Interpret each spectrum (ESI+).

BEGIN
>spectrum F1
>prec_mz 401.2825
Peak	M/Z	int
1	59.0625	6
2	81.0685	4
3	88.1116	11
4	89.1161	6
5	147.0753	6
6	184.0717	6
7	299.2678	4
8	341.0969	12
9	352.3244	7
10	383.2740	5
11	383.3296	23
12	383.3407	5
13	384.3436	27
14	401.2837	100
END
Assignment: Fragments with one fitting formula: 147.0753 C5H11N2O3+, 88.1116 C5H14N+. Observed at 259 s.

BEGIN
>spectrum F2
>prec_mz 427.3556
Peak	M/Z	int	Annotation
1	59.0635	3
2	109.1028	3
3	145.0997	3
4	185.1330	3	C14H17+
5	187.1472	4	C14H19+
6	199.1475	3	C15H19+
7	239.1778	3	C18H23+
8	257.1949	6
9	275.1987	4	C18H27O2+
10	351.3073	8
11	391.3340	9	C29H43+
12	409.3458	47	C29H45O+
13	410.3484	6
14	427.3574	100	C29H47O2+ (precursor)
END
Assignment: Best ion formula, uncertain: C29H47O2+. (p = 0.83). Observed at 254 s.

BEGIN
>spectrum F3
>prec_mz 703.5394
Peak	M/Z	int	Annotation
1	125.0024	3
2	184.0725	100	C5H15NO4P+
3	337.2715	4
4	338.2751	14
5	339.2814	16
6	340.2870	10
7	365.2643	5
8	366.2597	5
9	560.5251	4
10	561.5344	6
11	562.5261	97
12	685.5555	6
END
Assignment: Best ion formula, uncertain: C38H76N2O7P+. (p = 0.83). Observed at 402 s.

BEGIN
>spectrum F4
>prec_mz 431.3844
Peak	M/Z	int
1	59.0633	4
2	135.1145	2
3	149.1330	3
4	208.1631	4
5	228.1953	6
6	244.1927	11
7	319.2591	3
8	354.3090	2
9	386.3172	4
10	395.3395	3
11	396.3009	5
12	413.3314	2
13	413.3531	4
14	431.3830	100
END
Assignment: Fragments with one fitting formula: 149.1330 C11H17+. Observed at 178 s.

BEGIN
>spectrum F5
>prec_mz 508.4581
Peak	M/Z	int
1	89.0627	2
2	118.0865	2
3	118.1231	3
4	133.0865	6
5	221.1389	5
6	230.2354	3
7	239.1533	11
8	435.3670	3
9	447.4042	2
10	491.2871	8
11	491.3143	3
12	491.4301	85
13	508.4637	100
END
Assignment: Neutral losses: NH3 to 491.4301. Tentative formulas, best first: C32H59N3Na+ (score 0.75, explains 48%). Top candidate: [M+Na]+ of C32H59N3. Observed at 269 s.

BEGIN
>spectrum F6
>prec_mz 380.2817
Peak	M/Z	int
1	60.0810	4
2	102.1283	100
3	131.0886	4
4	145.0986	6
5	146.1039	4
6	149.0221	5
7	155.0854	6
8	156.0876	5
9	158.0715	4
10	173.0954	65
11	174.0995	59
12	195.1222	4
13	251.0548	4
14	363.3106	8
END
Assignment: Fragments with one fitting formula: 155.0854 C12H11+, 102.1283 C6H16N+. Observed at 257 s.

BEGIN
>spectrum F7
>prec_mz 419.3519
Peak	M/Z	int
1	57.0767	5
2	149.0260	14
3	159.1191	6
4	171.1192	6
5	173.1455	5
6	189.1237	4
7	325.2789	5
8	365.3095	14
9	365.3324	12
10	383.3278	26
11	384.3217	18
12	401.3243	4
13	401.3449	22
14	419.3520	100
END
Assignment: Ion C27H47O3+, likely [M+H]+ of C27H46O3; structure open. Observed at 215 s.

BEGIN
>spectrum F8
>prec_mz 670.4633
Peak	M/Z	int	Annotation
1	119.0854	15	C9H11+
2	413.3239	4	C24H45O5+
3	515.3759	2
4	519.3624	4
5	533.3873	6
6	653.4385	100	C40H61O7+
7	670.4695	57	C40H64NO7+ (precursor)
END
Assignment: Ion C40H64NO7+, likely [M+NH4]+ of C40H60O7; structure open. (p = 0.79). Observed at 322 s.
Structure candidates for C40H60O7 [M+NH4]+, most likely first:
- 30% CCCCCCCCCCCCCCCCCC(=O)OCC(O)C1OC(c2ccc(C)cc2)OC2COC(c3ccc(C)cc3)OC21
- 3% CCCCCCCCCCCCCCCCCC(=O)OCC(O)C1OC(c2ccc(C)c(C)c2)OC2COC(c3ccccc3)OC21 (in silico)
- 3% CCCCCCCCCCCCCCCC(=O)OCC(O)C1OC(c2ccc(CC)cc2)OC2COC(c3ccc(CC)cc3)OC21 (in silico)
- 64% other

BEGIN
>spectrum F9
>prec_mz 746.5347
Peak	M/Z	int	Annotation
1	184.0726	13	C5H15NO4P+
2	355.1670	1
3	605.4787	1	C37H65O6+
4	631.5558	1
5	686.4951	1
6	688.4483	1
7	728.5248	22	C40H75NO8P+
8	729.4554	1
9	729.5015	1
10	744.1481	1
11	746.5294	100	C40H77NO9P+ (precursor)
END
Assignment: A weak lead: PC 32:2;O, C40H76NO9P, [M+H]+. (p = 0.69). Observed at 215 s.

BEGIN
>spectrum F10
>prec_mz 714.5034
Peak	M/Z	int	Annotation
1	184.0735	8	C5H15NO4P+
2	573.4894	100	C37H65O4+
3	706.5372	20
END
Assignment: Best ion formula, uncertain: C39H73NO8P+. (p = 0.78). Observed at 352 s.

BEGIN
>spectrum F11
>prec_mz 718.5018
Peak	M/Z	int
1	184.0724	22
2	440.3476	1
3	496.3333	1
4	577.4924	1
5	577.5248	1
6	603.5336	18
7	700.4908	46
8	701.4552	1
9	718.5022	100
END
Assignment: Neutral losses: H2O to 700.4908. Tentative formulas, best first: C43H69NNaO6+ (score 0.15, explains 81%). Observed at 232 s.

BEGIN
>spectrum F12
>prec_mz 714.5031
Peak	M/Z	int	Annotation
1	184.0710	13
2	205.0838	2
3	279.1649	4
4	313.2724	3	C19H37O3+
5	324.1929	2
6	324.3183	7
7	419.3144	13	C24H44NaO4+
8	419.3393	2
9	573.4810	5
10	573.5014	4	C34H70O4P+
11	655.3373	2
12	655.4241	2
13	697.4728	4	C37H71NaO8P+
14	714.5053	100	C37H74NNaO8P+ (precursor)
END
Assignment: Best ion formula, uncertain: C37H74NNaO8P+. Another ion of the same compound would help confirm this. (p = 0.68). Observed at 275 s.

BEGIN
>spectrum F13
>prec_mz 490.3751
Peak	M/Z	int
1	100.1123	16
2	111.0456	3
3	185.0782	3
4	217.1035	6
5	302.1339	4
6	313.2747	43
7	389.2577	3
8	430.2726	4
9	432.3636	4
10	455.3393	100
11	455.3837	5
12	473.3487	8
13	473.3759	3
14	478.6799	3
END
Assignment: Neutral losses: H2O + NH3 to 455.3393. Fragments with one fitting formula: 100.1123 C6H14N+. Observed at 199 s.

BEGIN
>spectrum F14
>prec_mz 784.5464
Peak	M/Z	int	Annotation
1	184.0717	7	C9H12O4+•
2	339.2924	2
3	357.2988	1	C21H41O4+
4	375.2522	2	C23H35O4+
5	496.3418	1	C24H51NO7P+
6	498.2455	1
7	516.2814	1
8	625.5177	7
9	643.5277	23	C41H71O5+
10	725.5027	2
11	726.5121	1
12	748.5373	1
13	766.5613	25
14	784.5555	100	C43H79NO9P+ (precursor)
END
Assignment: The ion is C43H79NO9P+. (p = 0.98). Observed at 292 s.

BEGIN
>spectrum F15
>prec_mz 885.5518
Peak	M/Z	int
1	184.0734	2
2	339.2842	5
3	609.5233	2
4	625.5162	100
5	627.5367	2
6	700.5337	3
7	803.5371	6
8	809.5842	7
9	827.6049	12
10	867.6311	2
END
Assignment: Ion C47H82O13P+, likely [M+H]+ of C47H81O13P; structure open. A better scan would help confirm this. (p = 0.90). Observed at 331 s.

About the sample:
Sample origin: Mus musculus
Method: QTOF positive mode
Material: macrophages
Genotype: wild type
Treatment: BSA (control)
Title: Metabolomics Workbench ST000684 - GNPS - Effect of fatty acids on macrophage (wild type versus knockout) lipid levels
